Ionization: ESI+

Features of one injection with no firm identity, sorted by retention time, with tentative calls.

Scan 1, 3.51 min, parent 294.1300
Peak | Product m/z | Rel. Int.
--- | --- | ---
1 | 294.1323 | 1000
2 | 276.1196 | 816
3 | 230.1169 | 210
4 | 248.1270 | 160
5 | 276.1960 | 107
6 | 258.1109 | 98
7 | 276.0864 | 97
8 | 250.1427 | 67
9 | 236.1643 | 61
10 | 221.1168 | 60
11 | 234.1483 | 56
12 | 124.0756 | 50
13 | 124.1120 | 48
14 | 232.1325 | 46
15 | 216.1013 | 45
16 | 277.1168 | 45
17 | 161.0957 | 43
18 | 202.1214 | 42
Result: Losses from the precursor: H2O to 276.1196. Low-mass fragments fit 124.1120 C8H14N+, 124.0756 C7H10NO+.

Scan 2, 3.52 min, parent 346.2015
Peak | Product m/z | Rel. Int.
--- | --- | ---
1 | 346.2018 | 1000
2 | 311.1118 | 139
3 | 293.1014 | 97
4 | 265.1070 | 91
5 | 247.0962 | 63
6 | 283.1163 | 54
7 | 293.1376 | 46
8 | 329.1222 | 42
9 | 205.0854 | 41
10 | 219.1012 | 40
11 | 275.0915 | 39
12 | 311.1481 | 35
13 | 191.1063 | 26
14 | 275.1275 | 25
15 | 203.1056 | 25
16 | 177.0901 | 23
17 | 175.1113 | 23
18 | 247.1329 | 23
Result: No annotation.

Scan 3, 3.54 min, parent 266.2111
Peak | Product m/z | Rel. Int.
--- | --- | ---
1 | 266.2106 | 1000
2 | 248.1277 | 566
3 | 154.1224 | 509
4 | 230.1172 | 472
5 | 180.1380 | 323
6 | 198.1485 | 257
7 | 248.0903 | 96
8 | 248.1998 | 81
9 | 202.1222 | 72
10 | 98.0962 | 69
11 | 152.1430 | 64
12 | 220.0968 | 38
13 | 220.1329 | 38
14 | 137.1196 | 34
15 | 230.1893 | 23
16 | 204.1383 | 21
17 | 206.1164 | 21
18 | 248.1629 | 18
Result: Composition C16H28NO2+; not identified further.
Annotated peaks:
- m/z 266.2106 C16H28NO2+ (precursor)
- m/z 248.1998 C16H26NO+
- m/z 230.1893 C16H24N+
- m/z 198.1485 C11H20NO2+
- m/z 180.1380 C11H18NO+
- m/z 154.1224 C9H16NO+
- m/z 152.1430 C10H18N+
- m/z 98.0962 C6H12N+

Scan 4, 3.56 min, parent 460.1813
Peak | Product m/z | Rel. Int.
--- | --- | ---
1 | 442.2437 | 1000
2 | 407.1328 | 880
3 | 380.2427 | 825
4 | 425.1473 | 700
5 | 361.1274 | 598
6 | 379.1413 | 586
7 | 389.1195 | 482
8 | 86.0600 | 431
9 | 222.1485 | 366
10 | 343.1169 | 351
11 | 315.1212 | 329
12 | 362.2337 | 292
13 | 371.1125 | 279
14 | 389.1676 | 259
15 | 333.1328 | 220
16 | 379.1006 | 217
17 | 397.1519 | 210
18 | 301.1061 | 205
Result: Composition C20H30NO11+; not identified further.

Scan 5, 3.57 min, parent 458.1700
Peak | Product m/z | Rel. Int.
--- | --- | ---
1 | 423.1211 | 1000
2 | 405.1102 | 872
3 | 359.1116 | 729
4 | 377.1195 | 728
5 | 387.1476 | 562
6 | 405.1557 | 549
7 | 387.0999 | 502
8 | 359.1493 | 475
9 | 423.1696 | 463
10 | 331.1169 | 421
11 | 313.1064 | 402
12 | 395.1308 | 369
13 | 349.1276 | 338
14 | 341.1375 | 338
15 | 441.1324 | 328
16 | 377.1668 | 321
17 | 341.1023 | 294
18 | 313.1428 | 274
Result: No confident match or formula.

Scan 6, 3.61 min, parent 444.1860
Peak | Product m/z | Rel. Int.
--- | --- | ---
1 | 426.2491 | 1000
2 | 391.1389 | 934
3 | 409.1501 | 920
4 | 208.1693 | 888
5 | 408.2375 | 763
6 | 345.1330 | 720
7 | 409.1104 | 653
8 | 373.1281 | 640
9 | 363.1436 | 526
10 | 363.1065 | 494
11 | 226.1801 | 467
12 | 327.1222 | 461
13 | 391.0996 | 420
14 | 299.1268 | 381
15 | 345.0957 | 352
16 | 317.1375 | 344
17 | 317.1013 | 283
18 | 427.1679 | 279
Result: Composition C20H30NO10+; not identified further.
Annotated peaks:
- m/z 409.1501 C20H25O9+
- m/z 391.1389 C20H23O8+
- m/z 373.1281 C20H21O7+
- m/z 363.1436 C19H23O7+
- m/z 363.1065 C18H19O8+
- m/z 345.1330 C19H21O6+
- m/z 345.0957 C18H17O7+
- m/z 327.1222 C19H19O5+
- m/z 317.1375 C18H21O5+
- m/z 317.1013 C17H17O6+
- m/z 299.1268 C18H19O4+
- m/z 226.1801 C13H24NO2+
- m/z 208.1693 C13H22NO+

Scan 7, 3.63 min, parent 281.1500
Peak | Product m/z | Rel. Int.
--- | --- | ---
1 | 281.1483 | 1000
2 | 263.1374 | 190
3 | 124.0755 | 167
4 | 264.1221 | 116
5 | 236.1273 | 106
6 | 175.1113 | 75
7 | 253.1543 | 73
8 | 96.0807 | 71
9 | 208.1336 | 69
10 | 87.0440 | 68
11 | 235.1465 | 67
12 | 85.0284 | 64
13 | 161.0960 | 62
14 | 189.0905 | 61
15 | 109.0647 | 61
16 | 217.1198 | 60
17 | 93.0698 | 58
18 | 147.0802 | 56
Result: Composition C14H21N2O4+; not identified further.
Annotated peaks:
- m/z 281.1483 C14H21N2O4+ (precursor)
- m/z 264.1221 C14H18NO4+
- m/z 253.1543 C13H21N2O3+
- m/z 236.1273 C13H18NO3+
- m/z 208.1336 C12H18NO2+
- m/z 189.0905 C12H13O2+
- m/z 175.1113 C12H15O+
- m/z 161.0960 C11H13O+
- m/z 147.0802 C10H11O+
- m/z 124.0755 C7H10NO+
- m/z 109.0647 C7H9O+
- m/z 96.0807 C6H10N+
- m/z 93.0698 C7H9+
- m/z 87.0440 C4H7O2+
- m/z 85.0284 C4H5O2+

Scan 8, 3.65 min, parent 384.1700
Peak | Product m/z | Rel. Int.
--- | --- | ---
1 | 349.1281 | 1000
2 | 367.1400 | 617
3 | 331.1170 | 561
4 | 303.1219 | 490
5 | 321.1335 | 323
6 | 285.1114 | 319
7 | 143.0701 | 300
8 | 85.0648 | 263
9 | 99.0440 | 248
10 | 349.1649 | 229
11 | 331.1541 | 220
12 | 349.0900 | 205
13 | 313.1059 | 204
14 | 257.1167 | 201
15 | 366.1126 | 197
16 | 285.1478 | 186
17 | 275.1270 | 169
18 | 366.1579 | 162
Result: Likely metal adduct ion. A better scan would help confirm this.

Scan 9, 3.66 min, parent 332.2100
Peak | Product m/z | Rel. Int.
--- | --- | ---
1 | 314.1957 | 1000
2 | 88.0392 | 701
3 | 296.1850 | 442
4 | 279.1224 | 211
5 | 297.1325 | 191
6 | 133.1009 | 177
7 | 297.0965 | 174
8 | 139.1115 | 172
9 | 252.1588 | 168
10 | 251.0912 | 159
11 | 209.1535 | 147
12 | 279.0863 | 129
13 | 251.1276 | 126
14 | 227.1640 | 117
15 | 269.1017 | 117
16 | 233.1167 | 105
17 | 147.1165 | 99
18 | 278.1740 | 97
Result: Probably not a sample metabolite as such: calcium adduct ion, CaC16H33N2ONa+.

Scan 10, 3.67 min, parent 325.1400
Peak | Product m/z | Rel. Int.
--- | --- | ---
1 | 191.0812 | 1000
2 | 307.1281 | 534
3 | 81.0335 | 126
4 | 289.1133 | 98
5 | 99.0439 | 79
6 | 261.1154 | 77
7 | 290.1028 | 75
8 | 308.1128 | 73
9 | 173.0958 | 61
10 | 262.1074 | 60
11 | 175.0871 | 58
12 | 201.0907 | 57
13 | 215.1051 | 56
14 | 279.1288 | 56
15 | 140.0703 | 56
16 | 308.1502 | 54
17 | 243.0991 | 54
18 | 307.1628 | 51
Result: Likely Quinoxalinedione + 2Methyl +, Cc1cc2[nH]c(=O)c(=O)n(CC(O)C(O)C(O)CO)c2cc1C or a close isomer (C15H20N2O6, [M+H]+).
Structure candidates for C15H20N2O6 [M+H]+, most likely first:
- Quinoxalinedione + 2Methyl +, Cc1cc2[nH]c(=O)c(=O)n(CC(O)C(O)C(O)CO)c2cc1C: 0.27
- not listed: 0.73
Annotated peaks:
- m/z 308.1128 C15H18NO6+
- m/z 307.1281 C15H19N2O5+
- m/z 290.1028 C15H16NO5+
- m/z 262.1074 C14H16NO4+
- m/z 201.0907 C13H13O2+
- m/z 191.0812 C10H11N2O2+
- m/z 175.0871 C10H11N2O+
- m/z 173.0958 C12H13O+
- m/z 140.0703 C7H10NO2+
- m/z 99.0439 C5H7O2+
- m/z 81.0335 C5H5O+

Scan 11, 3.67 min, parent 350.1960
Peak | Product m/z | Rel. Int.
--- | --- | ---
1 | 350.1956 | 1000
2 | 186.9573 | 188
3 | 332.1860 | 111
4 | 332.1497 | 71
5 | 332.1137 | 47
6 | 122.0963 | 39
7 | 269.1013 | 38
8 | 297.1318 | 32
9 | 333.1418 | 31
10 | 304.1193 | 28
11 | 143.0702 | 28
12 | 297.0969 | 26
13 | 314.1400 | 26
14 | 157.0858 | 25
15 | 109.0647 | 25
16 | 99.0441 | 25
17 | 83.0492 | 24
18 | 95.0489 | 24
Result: Losses from the precursor: H2O to 332.1860. Low-mass fragments fit 157.0858 C8H13O3+, 143.0702 C7H11O3+, 122.0963 C8H12N+, 109.0647 C7H9O+, 99.0441 C5H7O2+, 95.0489 C6H7O+, 83.0492 C5H7O+.

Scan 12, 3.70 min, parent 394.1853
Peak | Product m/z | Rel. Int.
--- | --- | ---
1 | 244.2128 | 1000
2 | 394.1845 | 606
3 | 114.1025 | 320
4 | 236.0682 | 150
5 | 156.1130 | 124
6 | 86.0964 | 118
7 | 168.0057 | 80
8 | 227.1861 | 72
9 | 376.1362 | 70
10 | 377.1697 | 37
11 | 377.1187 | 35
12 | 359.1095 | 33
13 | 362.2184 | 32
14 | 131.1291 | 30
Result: Low-mass fragments fit 156.1130 C7H14N3O+, 114.1025 C5H12N3+, 86.0964 C5H12N+.

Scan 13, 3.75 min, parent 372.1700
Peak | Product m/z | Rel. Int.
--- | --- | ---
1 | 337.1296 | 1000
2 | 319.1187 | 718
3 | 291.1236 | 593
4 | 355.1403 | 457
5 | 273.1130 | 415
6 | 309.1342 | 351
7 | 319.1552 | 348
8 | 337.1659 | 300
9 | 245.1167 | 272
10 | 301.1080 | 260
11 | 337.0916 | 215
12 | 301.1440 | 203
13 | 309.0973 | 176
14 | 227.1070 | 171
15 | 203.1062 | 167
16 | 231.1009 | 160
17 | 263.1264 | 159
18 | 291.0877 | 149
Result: Likely metal adduct ion.

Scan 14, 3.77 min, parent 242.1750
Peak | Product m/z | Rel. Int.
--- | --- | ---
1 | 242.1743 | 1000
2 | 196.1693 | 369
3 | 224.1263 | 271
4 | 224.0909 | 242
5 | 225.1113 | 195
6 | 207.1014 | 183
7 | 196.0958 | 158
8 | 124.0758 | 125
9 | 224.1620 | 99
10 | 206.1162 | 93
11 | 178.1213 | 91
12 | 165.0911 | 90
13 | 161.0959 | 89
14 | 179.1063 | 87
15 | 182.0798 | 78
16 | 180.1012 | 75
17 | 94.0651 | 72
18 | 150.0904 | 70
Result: Ion C13H24NO3+, likely [M+H]+ of C13H23NO3; structure open.

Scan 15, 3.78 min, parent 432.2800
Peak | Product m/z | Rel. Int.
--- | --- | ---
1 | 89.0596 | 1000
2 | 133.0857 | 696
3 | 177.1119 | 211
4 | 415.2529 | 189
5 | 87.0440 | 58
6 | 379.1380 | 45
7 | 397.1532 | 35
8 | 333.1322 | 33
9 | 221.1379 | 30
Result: Likely Nonaethylene glycol, OCCOCCOCCOCCOCCOCCOCCOCCOCCO (C18H38O10, [M+NH4]+). Class: Organooxygen compounds.
Structure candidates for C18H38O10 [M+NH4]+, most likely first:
- Nonaethylene glycol, OCCOCCOCCOCCOCCOCCOCCOCCOCCO: 0.87
- not listed: 0.13
Annotated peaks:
- m/z 415.2529 C18H39O10+
- m/z 177.1119 C8H17O4+ from *CCOCCOCCOCCO
- m/z 133.0857 C6H13O3+ from *CCOCCOCCO
- m/z 89.0596 C4H9O2+ from *CCOCCO
- m/z 87.0440 C4H7O2+

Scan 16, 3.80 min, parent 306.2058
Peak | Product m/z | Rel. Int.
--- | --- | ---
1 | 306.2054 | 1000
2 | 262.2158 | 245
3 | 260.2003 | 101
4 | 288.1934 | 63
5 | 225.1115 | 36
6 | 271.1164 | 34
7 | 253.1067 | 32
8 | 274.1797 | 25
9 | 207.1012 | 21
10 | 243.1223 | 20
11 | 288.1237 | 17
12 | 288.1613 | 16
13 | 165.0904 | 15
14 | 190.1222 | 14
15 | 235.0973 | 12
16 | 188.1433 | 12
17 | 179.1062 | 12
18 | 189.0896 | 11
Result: Ion C18H28NO3+, likely [M+H]+ of C18H27NO3; structure open.
Annotated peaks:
- m/z 306.2054 C18H28NO3+ (precursor)
- m/z 274.1797 C17H24NO2+
- m/z 262.2158 C17H28NO+
- m/z 260.2003 C17H26NO+
- m/z 207.1012 C12H15O3+
- m/z 190.1222 C12H16NO+
- m/z 188.1433 C13H18N+
- m/z 179.1062 C11H15O2+
- m/z 165.0904 C10H13O2+

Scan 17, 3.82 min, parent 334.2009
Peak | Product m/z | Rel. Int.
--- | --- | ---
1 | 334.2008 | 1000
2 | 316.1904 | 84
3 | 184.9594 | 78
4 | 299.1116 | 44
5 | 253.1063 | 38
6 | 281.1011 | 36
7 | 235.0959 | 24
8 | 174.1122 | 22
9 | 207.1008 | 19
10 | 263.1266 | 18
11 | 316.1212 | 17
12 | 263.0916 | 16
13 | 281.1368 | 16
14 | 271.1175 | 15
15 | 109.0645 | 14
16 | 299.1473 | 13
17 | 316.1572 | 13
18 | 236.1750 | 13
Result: Ion C19H28NO4+, likely [M+H]+ of C19H27NO4; structure open.
Structure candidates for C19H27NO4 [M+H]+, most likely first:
- Drotebanol, COc1ccc2c(c1OC)C13CCN(C)C(C2)C1(O)CCC(O)C3: 0.09
- C=C1CC(O)C2C(OC(=O)C2N2CCCCC2)C2C(C)C(=O)CC12: 0.04
- not listed: 0.87
Annotated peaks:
- m/z 334.2008 C19H28NO4+ (precursor)
- m/z 316.1904 C19H26NO3+
- m/z 263.1266 C15H19O4+
- m/z 235.0959 C13H15O4+
- m/z 207.1008 C12H15O3+
- m/z 174.1122 C8H16NO3+
- m/z 109.0645 C7H9O+

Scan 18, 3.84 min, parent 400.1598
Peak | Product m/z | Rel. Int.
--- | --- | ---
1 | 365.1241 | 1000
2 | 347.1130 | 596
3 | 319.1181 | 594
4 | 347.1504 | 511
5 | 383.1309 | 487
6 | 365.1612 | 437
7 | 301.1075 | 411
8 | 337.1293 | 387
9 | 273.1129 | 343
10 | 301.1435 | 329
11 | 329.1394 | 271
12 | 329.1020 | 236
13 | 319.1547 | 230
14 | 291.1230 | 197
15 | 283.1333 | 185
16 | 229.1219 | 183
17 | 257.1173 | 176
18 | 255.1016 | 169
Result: Ion C18H26NO9+, likely [M+NH4]+ of C18H22O9; structure open.

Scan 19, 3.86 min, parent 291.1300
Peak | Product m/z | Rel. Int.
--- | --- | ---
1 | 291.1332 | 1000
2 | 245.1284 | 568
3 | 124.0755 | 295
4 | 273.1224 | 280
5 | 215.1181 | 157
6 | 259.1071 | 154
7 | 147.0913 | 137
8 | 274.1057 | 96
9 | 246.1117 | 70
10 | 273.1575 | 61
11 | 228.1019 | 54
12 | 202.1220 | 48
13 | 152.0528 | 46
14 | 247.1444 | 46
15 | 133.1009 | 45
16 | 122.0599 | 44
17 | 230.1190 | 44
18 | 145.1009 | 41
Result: Low-mass fragments fit 147.0913 C9H11N2+, 133.1009 C10H13+, 124.0755 C7H10NO+, 122.0599 C7H8NO+.

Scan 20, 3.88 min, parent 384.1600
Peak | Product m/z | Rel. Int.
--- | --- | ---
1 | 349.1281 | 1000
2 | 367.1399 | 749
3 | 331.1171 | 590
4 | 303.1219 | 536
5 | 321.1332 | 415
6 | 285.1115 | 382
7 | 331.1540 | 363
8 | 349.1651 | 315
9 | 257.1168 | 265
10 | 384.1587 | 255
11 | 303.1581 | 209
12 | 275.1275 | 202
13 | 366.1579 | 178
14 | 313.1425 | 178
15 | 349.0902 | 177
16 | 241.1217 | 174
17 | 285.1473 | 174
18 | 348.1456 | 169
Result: Probably not a sample metabolite as such: calcium adduct ion, CaC13H32N2O6S+.

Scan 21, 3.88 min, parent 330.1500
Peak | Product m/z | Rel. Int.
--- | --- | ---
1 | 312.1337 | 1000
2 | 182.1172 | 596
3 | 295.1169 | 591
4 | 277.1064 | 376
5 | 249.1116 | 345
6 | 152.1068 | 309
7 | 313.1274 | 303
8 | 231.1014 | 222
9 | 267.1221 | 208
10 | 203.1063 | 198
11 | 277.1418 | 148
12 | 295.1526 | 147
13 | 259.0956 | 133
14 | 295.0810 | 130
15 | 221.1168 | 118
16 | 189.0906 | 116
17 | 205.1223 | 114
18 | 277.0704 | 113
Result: Low-mass fragments fit 152.1068 C9H14NO+.

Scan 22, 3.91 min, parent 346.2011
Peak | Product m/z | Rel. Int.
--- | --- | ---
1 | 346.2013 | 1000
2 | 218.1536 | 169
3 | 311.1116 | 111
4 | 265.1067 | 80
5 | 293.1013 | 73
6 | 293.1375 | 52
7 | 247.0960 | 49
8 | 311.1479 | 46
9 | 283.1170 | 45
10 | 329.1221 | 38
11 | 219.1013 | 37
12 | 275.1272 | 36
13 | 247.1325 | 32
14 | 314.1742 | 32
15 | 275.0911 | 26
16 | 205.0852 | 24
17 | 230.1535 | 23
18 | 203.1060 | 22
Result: Losses from the precursor: CH4O to 314.1742.

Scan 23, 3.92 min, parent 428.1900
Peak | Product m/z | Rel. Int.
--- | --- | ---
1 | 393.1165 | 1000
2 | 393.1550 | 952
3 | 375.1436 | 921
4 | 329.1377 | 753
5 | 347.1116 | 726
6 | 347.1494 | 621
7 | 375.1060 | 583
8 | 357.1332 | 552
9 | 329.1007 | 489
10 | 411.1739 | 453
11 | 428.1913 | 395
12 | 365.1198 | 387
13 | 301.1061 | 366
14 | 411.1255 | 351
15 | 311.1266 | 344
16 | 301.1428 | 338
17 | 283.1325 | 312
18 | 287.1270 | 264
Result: Ion C20H30NO9+, likely [M+NH4]+ of C20H26O9; structure open.
Annotated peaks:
- m/z 428.1913 C20H30NO9+ (precursor)
- m/z 393.1550 C20H25O8+
- m/z 375.1436 C20H23O7+
- m/z 357.1332 C20H21O6+
- m/z 347.1494 C19H23O6+
- m/z 347.1116 C18H19O7+
- m/z 329.1377 C19H21O5+
- m/z 329.1007 C18H17O6+
- m/z 311.1266 C19H19O4+
- m/z 301.1428 C18H21O4+
- m/z 301.1061 C17H17O5+
- m/z 287.1270 C17H19O4+
- m/z 283.1325 C18H19O3+

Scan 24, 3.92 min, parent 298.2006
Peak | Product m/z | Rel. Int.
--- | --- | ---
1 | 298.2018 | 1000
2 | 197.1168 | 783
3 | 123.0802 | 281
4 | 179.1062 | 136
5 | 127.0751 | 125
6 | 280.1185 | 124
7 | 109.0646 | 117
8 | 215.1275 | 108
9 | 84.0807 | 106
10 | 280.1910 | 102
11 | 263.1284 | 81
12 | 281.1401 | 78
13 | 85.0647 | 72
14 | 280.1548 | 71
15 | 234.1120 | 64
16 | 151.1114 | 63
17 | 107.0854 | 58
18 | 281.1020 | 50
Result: Ion formula probably C16H28NO4+.
Annotated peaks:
- m/z 298.2018 C16H28NO4+ (precursor)
- m/z 280.1910 C16H26NO3+
- m/z 215.1275 C11H19O4+
- m/z 197.1168 C11H17O3+
- m/z 179.1062 C11H15O2+
- m/z 151.1114 C10H15O+
- m/z 127.0751 C7H11O2+
- m/z 123.0802 C8H11O+
- m/z 109.0646 C7H9O+
- m/z 107.0854 C8H11+
- m/z 85.0647 C5H9O+
- m/z 84.0807 C5H10N+

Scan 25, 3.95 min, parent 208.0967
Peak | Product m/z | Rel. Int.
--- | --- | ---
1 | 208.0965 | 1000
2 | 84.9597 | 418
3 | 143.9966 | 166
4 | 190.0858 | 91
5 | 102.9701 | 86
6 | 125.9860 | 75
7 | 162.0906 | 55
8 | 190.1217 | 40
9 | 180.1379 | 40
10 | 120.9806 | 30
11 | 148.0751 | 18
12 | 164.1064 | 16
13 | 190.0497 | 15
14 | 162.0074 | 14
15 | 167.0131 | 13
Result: Ion formula probably C11H14NO3+. A better scan would help confirm this.
